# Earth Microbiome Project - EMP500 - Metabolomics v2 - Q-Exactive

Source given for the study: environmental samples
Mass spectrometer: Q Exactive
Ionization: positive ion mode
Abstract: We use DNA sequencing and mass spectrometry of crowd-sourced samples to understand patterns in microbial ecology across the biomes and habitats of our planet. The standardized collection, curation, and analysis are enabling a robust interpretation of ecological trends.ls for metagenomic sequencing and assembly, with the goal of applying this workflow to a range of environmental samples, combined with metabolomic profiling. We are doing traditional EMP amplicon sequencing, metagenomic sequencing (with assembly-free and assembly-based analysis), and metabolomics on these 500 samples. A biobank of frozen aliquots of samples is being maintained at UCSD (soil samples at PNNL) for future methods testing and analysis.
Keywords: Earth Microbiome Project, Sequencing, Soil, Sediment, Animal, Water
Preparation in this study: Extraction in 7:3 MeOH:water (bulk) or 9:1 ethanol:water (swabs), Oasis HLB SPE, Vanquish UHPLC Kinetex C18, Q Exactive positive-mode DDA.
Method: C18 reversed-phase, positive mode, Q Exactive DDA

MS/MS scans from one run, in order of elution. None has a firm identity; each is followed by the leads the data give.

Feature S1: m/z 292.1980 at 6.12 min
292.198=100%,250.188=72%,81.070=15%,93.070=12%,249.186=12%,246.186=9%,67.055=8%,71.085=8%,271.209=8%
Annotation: Tentative composition C18H27O3+. What was isolated is the M+1 isotope of that ion.

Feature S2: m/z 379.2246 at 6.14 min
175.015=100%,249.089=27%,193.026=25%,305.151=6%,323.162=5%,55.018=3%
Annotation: Ranked ion formulas (unconfirmed): C18H36O6P+ (100% of fragment height); C23H32NaO3+ (100% of fragment height). If right, neutral C18H35O6P, [M+H]+. If C18H36O6P+: main product ions: 323.162 C14H28O6P+, 305.151 C14H26O5P+, 249.089 C10H18O5P+, 193.026 C6H10O5P+, 175.015 C6H8O4P+. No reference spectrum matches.

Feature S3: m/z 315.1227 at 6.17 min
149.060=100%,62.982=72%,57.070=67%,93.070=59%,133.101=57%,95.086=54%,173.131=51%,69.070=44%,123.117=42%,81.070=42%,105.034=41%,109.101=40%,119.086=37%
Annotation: Tentative composition C18H19O5+.
Peaks: 57.070 C4H9+ | 69.070 C5H9+ | 81.070 C6H9+ | 93.070 C7H9+ | 95.086 C7H11+ | 105.034 C7H5O+ | 109.101 C8H13+ | 119.086 C9H11+ (loss of C9H8O5) | 133.101 C10H13+ (loss of C8H6O5) | 149.060 C9H9O2+ (loss of C9H10O3)
Candidates for C18H18O5 [M+H]+, with the chance of each: Diethylene glycol dibenzoate, O=C(OCCOCCOC(=O)c1ccccc1)c1ccccc1 44% | something else 56%

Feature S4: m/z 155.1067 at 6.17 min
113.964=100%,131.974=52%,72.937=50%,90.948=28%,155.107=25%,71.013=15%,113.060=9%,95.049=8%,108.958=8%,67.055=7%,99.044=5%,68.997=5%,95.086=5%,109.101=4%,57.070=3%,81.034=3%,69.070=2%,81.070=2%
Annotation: Ion C9H15O2+, likely [M+H]+ of C9H14O2; structure open. Some main peaks are unassigned, so the spectrum may be mixed.

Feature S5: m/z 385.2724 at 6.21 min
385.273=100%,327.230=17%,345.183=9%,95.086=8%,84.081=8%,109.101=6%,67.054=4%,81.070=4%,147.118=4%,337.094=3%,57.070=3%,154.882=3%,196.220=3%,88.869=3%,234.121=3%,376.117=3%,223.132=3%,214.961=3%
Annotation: Fragments with one fitting formula: 109.101 C8H13+, 95.086 C7H11+, 84.081 C5H10N+, 81.070 C6H9+, 67.054 C5H7+, 57.070 C4H9+. Possible markers: 84.081 (lysine or pipecolate immonium). No formula scored well. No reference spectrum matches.

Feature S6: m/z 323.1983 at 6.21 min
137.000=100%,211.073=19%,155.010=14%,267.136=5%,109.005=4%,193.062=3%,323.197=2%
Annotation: [M+H]+ of C15H31O5P, probably butyl 3-dibutoxyphosphorylpropanoate, CCCCOC(=O)CCP(=O)(OCCCC)OCCCC. Class: Organic phosphonic acids and derivatives.
Peaks: 137.000 C3H6O4P+ (loss of C12H26O) | 155.010 C3H8O5P+ (loss of C12H24) | 211.073 C7H16O5P+ (loss of C8H16) | 267.136 C11H24O5P+ (loss of C4H8) | 323.197 C15H32O5P+ precursor
Candidates for C15H31O5P [M+H]+, with the chance of each: butyl 3-dibutoxyphosphorylpropanoate, CCCCOC(=O)CCP(=O)(OCCCC)OCCCC 73% | something else 27%

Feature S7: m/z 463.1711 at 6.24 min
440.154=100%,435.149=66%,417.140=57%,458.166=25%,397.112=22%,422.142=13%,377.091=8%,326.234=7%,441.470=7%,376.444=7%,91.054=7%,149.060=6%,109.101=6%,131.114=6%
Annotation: Fragments with one fitting formula: 109.101 C8H13+, 91.054 C7H7+. No formula scored well. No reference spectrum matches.

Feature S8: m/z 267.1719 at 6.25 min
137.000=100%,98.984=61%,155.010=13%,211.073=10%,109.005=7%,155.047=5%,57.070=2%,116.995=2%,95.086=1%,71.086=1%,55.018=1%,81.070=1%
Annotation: Composition C12H28O4P+; not identified further.
